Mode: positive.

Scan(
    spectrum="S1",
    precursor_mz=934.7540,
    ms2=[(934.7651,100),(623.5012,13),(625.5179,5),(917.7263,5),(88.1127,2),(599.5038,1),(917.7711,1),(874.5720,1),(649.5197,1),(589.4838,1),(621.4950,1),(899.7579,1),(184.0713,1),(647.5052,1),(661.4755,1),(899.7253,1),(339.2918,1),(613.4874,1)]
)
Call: Tentative composition C59H100NO7+. Elutes at 572 s.
Assigned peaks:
  917.7263: C59H97O7+ (loss of NH3)
  649.5197: C43H69O4+
  647.5052: C43H67O4+
  625.5179: C41H69O4+
  623.5012: C41H67O4+
  599.5038: C39H67O4+
  589.4838: C37H65O5+

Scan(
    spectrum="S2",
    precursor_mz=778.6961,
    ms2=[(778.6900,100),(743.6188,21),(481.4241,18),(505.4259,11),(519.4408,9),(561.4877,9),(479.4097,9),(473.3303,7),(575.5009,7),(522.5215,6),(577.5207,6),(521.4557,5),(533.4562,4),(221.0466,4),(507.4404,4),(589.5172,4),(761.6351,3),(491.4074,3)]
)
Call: The ion is C48H92NO6+. Elutes at 580 s.
Assigned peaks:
  778.6900: precursor
  589.5172: C38H69O4+
  577.5207: C37H69O4+
  575.5009: C37H67O4+
  561.4877: C36H65O4+
  533.4562: C34H61O4+
  522.5215: C34H68NO2+
  521.4557: C33H61O4+
  519.4408: C33H59O4+
  507.4404: C32H59O4+
  505.4259: C32H57O4+
  491.4074: C31H55O4+
  481.4241: C30H57O4+
  479.4097: C30H55O4+

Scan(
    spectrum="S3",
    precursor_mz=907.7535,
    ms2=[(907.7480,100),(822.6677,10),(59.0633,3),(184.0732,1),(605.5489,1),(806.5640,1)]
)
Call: Tentative composition C57H99N2O6+. This ion alone may not settle the call. Elutes at 577 s.

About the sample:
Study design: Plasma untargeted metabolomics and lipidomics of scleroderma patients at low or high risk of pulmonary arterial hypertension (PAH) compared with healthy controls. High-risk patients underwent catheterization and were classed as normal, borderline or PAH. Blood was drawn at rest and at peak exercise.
Run type: pooled QC
Method: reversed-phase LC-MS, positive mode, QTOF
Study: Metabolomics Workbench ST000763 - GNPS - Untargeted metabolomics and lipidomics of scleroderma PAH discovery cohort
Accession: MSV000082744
